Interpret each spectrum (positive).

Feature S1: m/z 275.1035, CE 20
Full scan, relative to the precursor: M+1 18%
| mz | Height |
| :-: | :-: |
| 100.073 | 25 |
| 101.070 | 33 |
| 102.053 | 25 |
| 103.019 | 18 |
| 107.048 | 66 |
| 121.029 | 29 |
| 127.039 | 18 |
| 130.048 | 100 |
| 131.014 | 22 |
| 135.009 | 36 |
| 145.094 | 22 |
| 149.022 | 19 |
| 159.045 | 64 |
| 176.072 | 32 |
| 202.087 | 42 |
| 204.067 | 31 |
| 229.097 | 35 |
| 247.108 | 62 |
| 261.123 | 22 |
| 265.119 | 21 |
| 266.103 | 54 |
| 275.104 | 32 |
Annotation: Neutral losses: CO to 247.108, CH2O2 to 229.097. Small ions: 130.048 C5H8NO3+, 127.039 C6H7O3+, 101.070 C4H9N2O+. Retention time: 704 s.

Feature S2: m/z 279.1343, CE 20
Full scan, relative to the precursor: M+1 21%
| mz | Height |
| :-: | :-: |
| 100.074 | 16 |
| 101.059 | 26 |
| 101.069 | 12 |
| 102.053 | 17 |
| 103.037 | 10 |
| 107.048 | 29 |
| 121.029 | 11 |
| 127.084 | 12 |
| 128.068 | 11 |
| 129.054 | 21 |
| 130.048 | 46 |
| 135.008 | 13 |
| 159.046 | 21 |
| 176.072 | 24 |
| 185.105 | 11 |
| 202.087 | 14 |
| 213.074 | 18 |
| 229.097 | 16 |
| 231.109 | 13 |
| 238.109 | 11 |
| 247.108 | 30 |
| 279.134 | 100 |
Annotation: Neutral losses: CH4O to 247.108. Small ions: 130.048 C5H8NO3+, 129.054 C6H9O3+, 103.037 C4H7O3+, 102.053 C4H8NO2+. Retention time: 709 s.

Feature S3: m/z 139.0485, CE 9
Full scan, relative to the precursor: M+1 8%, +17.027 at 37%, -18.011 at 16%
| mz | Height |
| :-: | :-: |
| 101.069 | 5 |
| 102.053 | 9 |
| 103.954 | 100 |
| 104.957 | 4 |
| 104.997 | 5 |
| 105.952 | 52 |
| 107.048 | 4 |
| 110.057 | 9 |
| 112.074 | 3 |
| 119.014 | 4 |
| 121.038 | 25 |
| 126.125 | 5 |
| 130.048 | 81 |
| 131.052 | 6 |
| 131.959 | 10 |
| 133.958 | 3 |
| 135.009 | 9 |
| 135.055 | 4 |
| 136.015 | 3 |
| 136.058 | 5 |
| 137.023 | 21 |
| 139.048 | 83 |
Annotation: Neutral losses: H2O to 121.038. Retention time: 711 s.

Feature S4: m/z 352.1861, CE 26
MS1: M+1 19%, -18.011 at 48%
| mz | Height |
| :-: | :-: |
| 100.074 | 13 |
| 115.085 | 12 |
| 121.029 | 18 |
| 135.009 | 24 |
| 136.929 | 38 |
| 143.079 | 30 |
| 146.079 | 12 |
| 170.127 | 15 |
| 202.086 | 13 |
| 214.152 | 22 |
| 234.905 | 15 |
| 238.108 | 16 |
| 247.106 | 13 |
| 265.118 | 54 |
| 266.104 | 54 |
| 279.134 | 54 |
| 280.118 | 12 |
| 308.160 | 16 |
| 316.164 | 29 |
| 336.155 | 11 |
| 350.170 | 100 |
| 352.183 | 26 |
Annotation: Neutral losses: 2 H2O to 316.164. Small ions: 146.079 C6H12NO3+, 115.085 C5H11N2O+. Retention time: 714 s.

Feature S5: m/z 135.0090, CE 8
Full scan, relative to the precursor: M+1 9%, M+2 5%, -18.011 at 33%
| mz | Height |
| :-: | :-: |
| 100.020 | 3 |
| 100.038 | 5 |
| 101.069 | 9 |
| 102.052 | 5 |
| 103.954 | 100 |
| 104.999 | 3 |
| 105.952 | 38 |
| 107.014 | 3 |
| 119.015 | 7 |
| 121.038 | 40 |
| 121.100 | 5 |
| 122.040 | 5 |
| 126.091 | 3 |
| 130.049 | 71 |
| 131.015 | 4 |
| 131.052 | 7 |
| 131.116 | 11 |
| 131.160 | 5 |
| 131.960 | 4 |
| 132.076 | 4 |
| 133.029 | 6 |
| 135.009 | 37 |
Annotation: No annotation. Retention time: 715 s.

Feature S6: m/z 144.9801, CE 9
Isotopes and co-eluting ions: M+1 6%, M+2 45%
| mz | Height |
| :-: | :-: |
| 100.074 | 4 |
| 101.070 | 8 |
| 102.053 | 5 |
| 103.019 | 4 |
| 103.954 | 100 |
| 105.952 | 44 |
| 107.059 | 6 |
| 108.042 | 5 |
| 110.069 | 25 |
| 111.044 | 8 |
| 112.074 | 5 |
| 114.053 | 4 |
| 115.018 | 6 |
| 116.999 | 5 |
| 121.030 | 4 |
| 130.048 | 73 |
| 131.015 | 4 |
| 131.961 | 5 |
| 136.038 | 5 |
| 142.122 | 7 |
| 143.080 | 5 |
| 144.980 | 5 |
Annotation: Unassigned. Retention time: 716 s.

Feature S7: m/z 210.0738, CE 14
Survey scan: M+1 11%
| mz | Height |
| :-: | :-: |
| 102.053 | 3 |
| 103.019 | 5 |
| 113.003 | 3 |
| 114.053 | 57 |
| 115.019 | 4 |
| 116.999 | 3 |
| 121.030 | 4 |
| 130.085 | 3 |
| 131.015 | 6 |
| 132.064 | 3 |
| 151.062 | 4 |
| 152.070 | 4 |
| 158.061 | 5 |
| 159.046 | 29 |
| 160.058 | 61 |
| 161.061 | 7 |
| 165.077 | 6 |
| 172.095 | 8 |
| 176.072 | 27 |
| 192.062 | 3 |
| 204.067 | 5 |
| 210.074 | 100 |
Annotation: Small ions: 152.070 C8H10NO2+, 132.064 C5H10NO3+, 114.053 C5H8NO2+, 102.053 C4H8NO2+. Retention time: 721 s.

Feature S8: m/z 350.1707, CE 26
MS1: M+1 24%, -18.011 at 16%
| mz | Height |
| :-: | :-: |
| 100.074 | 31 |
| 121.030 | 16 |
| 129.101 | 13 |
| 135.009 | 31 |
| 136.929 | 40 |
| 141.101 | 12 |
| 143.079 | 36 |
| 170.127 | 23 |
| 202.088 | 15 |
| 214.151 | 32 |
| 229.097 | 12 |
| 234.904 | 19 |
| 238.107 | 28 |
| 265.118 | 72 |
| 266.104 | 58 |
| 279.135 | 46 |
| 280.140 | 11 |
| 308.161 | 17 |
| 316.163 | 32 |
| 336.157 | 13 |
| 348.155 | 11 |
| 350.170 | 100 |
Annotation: Neutral losses: C2H2O to 308.161. Small ions: 170.127 C8H16N3O+, 143.079 C6H11N2O2+, 129.101 C6H13N2O+. Retention time: 722 s.

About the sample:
Sample origin: Homo sapiens
Mass spectrometer: Agilent 6550 QTOF
Sample metadata: method: HILIC positive mode; material: follicular fluid; fertility status: Control; sample source: Follicular fluid
Study: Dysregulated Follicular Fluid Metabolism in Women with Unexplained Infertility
